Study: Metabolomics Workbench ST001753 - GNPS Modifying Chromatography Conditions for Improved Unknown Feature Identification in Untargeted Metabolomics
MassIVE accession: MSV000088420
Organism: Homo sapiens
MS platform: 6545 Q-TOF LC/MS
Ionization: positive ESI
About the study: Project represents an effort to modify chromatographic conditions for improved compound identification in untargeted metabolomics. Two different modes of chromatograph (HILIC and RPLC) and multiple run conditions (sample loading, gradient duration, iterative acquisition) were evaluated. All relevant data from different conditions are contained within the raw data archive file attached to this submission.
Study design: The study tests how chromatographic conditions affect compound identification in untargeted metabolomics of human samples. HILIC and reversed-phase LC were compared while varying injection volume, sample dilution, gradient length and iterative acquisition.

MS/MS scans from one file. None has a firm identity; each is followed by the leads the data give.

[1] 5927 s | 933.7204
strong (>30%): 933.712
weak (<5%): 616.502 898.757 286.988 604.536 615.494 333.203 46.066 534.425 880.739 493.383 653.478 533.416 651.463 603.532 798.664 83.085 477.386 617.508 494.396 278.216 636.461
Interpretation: Low-mass fragments fit 83.085 C6H11+, 46.066 C2H8N+. No formula scored well. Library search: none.

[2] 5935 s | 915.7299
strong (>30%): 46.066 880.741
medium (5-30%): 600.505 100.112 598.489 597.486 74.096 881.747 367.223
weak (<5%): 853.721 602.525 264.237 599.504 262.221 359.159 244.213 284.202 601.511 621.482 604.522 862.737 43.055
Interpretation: Low-mass fragments fit 100.112 C6H14N+, 74.096 C4H12N+, 46.066 C2H8N+. No formula scored well. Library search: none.

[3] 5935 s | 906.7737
strong (>30%): 577.514 [C37H69O4+] 629.546 [C41H73O4+] 533.417 [C33H57O5+] 615.496
medium (5-30%): 507.400 [C31H55O5+] 589.480 [C37H65O5+] 184.071 871.729 578.517 853.724 [C55H97O6+ (2 H2O + NH3 lost)] 277.211 313.269 351.250 [C21H35O4+] 493.385 467.370 630.549 607.561 [C39H75O4+] 43.056 95.085 [C7H11+] 534.414 [C32H56NO5+] 627.525 285.271
Interpretation: Ion formula probably C55H104NO8+. This spectrum alone may not be enough to confirm it.

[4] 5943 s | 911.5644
strong (>30%): 911.558 [C47H85NaO13P+ (precursor)]
medium (5-30%): 283.017 [C6H13NaO9P+] 877.723 550.490 651.531
weak (<5%): 876.710 629.548 549.485 595.470 611.460 547.461 597.478 55.054 [C4H7+] 310.219 95.085 [C7H11+] 225.162 257.153 [C17H21O2+] 313.268 259.207 575.497 197.076 623.491
Interpretation: Likely the lipid PI 38:3 (C47H85O13P, [M+Na]+).

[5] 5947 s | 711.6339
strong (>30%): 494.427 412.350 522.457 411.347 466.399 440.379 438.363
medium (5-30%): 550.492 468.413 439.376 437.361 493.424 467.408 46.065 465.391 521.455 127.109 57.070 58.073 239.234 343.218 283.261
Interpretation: Low-mass fragments fit 57.070 C4H9+, 46.065 C2H8N+. No formula scored well. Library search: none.

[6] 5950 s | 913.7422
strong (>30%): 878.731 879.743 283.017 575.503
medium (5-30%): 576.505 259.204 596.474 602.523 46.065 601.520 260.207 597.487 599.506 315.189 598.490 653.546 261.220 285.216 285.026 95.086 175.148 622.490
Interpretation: Low-mass fragments fit 95.086 C7H11+, 46.065 C2H8N+. No formula scored well. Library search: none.

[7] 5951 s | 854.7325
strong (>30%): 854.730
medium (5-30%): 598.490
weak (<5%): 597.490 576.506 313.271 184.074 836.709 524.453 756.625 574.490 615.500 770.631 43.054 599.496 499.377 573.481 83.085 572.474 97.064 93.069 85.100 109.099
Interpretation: Low-mass fragments fit 83.085 C6H11+, 43.054 C3H7+. No formula scored well. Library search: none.

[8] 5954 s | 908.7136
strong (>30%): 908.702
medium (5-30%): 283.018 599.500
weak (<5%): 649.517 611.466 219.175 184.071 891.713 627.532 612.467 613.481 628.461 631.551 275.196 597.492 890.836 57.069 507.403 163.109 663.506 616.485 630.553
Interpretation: Low-mass fragments fit 57.069 C4H9+. No formula scored well. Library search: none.

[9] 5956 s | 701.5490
strong (>30%): 701.546 [C45H74NaO4+ (precursor)]
medium (5-30%): 333.201 [C18H30NaO4+]
weak (<5%): 184.071 668.742 369.347 334.201
Interpretation: C45H74NaO4+; most likely C45H74O4 as [M+Na]+. No structure assigned. Class: Steroids and steroid derivatives.

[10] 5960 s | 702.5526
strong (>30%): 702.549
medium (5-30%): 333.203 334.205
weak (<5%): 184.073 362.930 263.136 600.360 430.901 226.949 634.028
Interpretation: C45H74NaO4+; most likely C45H74O4 as [M+Na]+. No structure assigned. The selected precursor is its M+1 isotope peak.

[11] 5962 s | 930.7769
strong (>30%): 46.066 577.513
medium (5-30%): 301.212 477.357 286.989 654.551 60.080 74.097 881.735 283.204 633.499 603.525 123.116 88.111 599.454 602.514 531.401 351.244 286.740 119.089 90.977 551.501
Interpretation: Low-mass fragments fit 123.116 C9H15+, 88.111 C5H14N+, 74.097 C4H12N+, 60.080 C3H10N+, 46.066 C2H8N+. No formula scored well. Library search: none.

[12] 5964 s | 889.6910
strong (>30%): 889.687 [C55H94NaO7+ (precursor)]
medium (5-30%): 629.547 854.730
weak (<5%): 598.488 [C37H67NaO4+•] 630.549 576.506 261.220 [C18H29O+] 317.207 [C18H30NaO3+] 597.481 [C37H66NaO4+] 591.536 [C38H71O4+] 574.487 95.087 341.300 836.713 93.070 [C7H9+] 46.066 599.504 81.069 [C6H9+] 571.465 [C35H64NaO4+] 572.478 129.128 [C8H17O+] 151.148 [C11H19+]
Interpretation: Ion formula probably C55H94NaO7+.

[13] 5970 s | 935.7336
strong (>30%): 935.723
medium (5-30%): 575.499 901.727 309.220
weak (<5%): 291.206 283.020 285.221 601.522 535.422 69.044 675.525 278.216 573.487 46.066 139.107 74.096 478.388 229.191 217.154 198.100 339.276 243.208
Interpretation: Low-mass fragments fit 74.096 C4H12N+, 69.044 C3H5N2+. No formula scored well. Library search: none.

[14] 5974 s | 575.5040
strong (>30%): 575.501 [C37H67O4+ (precursor)]
medium (5-30%): 67.055 [C5H7+] 57.070 [C4H9+] 239.234 83.085 [C6H11+] 123.117 [C9H15+] 81.069 [C6H9+] 135.118 [C10H15+] 71.085 [C5H11+] 69.071 109.100 [C8H13+] 95.085 [C7H11+]
weak (<5%): 245.221 263.235 [C18H31O+] 85.101 [C6H13+] 321.274 122.104 85.063 195.139 189.161 237.224 43.054 [C3H7+]
Interpretation: Ion formula probably C37H67O4+.

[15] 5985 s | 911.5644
strong (>30%): 911.560 [C47H85NaO13P+ (precursor)]
medium (5-30%): 283.018 [C6H13NaO9P+] 575.502 877.731 651.524 285.220 629.548
weak (<5%): 614.483 598.492 894.725 597.486 46.065 603.534 549.480 107.087 383.312 163.112 [C11H15O+] 613.484 [C39H65O5+] 95.085 [C7H11+] 616.498 311.241 118.120
Interpretation: C47H85NaO13P+; most likely C47H85O13P as [M+Na]+. No structure assigned.
